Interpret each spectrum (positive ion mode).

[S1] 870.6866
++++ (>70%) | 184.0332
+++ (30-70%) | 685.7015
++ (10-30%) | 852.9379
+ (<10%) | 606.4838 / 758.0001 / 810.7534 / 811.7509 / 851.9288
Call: Tentative composition C50H97NO8P+. This scan alone may not settle the call. Retention 64.6 min.

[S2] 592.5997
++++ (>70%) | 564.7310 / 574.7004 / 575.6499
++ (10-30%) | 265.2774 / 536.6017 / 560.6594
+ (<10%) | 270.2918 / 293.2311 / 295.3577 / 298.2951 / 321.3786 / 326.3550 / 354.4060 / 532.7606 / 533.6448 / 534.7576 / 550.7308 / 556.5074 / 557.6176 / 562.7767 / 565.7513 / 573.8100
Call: Likely inorganic or metal-containing ion. Retention 64.6 min.

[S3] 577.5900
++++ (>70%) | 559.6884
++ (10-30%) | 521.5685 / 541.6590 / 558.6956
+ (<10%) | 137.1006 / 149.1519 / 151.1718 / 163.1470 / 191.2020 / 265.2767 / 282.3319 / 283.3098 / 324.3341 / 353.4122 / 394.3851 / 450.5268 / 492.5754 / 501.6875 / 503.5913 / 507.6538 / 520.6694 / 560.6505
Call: Tentative composition C39H77O2+. This scan alone may not settle the call. Retention 64.7 min.

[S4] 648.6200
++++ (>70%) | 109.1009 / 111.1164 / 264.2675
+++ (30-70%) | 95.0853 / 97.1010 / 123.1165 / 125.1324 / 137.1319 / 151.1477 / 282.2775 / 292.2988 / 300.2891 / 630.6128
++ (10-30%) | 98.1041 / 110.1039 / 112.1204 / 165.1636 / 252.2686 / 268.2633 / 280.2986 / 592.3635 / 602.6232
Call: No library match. No formula scored well. Losses from the precursor: H2O to 630.6128. Low-mass fragments fit 165.1636 C12H21+, 151.1477 C11H19+, 137.1319 C10H17+, 125.1324 C9H17+, 123.1165 C9H15+, 111.1164 C8H15+, 109.1009 C8H13+, 97.1010 C7H13+, 95.0853 C7H11+. Retention 65.0 min.

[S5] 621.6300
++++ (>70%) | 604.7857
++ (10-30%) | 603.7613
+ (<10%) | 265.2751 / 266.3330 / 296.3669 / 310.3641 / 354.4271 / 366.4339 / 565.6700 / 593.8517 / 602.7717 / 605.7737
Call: Likely inorganic or metal-containing ion. Retention 64.8 min.

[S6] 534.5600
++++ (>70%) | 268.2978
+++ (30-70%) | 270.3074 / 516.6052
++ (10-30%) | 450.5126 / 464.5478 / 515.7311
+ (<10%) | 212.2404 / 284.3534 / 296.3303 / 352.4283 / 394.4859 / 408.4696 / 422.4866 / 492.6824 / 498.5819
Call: Tentative composition C36H72NO+. Retention 64.6 min.

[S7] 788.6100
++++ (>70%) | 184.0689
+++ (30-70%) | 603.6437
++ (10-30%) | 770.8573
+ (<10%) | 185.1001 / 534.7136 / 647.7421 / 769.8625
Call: Ion formula C44H87NO8P+; adduct and structure open. Retention 65.0 min.

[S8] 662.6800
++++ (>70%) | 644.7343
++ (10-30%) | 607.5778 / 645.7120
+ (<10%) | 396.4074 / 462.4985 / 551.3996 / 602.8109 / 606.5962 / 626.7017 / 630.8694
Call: Likely inorganic or metal-containing ion. Retention 64.8 min.

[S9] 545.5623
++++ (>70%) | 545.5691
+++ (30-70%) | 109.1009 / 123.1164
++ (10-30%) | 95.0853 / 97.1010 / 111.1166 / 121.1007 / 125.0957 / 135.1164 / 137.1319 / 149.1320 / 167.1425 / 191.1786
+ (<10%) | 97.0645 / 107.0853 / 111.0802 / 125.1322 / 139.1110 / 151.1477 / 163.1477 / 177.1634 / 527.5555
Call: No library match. Formula candidates: C38H73O+ 0.88. Under C38H73O+: main product ions: 527.5555 C38H71+, 191.1786 C14H23+, 177.1634 C13H21+, 167.1425 C11H19O+, 163.1477 C12H19+, 151.1477 C11H19+, 149.1320 C11H17+, 139.1110 C9H15O+, 137.1319 C10H17+, 135.1164 C10H15+, 125.1322 C9H17+, 125.0957 C8H13O+, 123.1164 C9H15+, 121.1007 C9H13+, 111.1166 C8H15+, 111.0802 C7H11O+, 109.1009 C8H13+, 107.0853 C8H11+, 97.1010 C7H13+, 97.0645 C6H9O+, 95.0853 C7H11+. Losses from the precursor: H2O to 527.5555. Retention 64.9 min.

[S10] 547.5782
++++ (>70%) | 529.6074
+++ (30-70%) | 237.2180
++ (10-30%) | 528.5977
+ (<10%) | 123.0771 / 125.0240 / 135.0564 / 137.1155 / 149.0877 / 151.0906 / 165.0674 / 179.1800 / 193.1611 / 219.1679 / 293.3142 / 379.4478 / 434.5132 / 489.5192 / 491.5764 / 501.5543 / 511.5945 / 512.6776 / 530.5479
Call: Ion formula C38H75O+; adduct and structure open. This scan alone may not settle the call. Retention 64.7 min.

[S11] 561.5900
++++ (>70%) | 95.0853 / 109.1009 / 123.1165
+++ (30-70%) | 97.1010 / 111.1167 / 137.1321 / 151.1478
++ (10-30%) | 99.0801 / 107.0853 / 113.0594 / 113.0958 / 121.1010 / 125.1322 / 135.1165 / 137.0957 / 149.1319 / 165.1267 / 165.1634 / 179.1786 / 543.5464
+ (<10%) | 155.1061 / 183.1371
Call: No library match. No formula scored well. Low-mass fragments fit 165.1634 C12H21+, 151.1478 C11H19+, 149.1319 C11H17+, 137.1321 C10H17+, 135.1165 C10H15+, 125.1322 C9H17+, 123.1165 C9H15+, 121.1010 C9H13+, 111.1167 C8H15+, 109.1009 C8H13+, 107.0853 C8H11+, 97.1010 C7H13+, 95.0853 C7H11+. Retention 64.9 min.

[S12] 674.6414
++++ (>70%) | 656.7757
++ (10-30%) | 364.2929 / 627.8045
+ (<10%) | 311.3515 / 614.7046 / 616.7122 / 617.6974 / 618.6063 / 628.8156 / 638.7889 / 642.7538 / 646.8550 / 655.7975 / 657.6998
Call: Likely inorganic or metal-containing ion. Retention 64.8 min.

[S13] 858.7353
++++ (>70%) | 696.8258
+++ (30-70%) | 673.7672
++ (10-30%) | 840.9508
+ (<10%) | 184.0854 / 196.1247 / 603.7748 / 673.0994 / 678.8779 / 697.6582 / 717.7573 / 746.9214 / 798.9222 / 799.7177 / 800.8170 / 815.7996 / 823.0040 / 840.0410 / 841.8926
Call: Tentative composition C50H100NO9+. This scan alone may not settle the call. Some main peaks are unassigned, so the spectrum may be mixed. Retention 64.9 min.

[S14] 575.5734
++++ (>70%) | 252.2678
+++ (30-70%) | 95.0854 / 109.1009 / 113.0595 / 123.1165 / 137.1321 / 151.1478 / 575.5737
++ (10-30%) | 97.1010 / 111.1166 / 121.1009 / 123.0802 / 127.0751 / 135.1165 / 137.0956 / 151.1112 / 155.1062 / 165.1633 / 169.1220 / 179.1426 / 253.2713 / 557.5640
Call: Tentative composition C39H75O2+. Retention 64.6 min.
Assigned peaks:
575.5737 C39H75O2+ precursor
557.5640 C39H73O+ (H2O lost)
179.1426 C12H19O+
169.1220 C10H17O2+
165.1633 C12H21+
155.1062 C9H15O2+
151.1478 C11H19+
151.1112 C10H15O+
137.1321 C10H17+
137.0956 C9H13O+
135.1165 C10H15+
127.0751 C7H11O2+
123.1165 C9H15+
123.0802 C8H11O+
121.1009 C9H13+
113.0595 C6H9O2+
111.1166 C8H15+
109.1009 C8H13+
97.1010 C7H13+
95.0854 C7H11+

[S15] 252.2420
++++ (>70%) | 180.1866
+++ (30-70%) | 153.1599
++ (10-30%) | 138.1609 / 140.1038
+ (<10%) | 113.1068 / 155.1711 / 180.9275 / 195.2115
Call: Ion C15H30N3+, likely [M+H]+ of C15H29N3; structure open. This scan alone may not settle the call. Retention 64.8 min.
Assigned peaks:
195.2115 C14H27+ (CH3N3 lost)

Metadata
Source: Homo sapiens
Instrument: LTQ Orbitrap Velos
Study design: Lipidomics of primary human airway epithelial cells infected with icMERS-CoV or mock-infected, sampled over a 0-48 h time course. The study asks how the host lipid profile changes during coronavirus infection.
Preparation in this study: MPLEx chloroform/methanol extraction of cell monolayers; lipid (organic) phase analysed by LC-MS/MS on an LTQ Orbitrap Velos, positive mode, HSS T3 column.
Sample: time: 0 h; material: primary human airway epithelial cells; method: lipidomics LC-MS/MS positive mode, HSS T3 column, LTQ Orbitrap Velos; treatment: mock infection
Project: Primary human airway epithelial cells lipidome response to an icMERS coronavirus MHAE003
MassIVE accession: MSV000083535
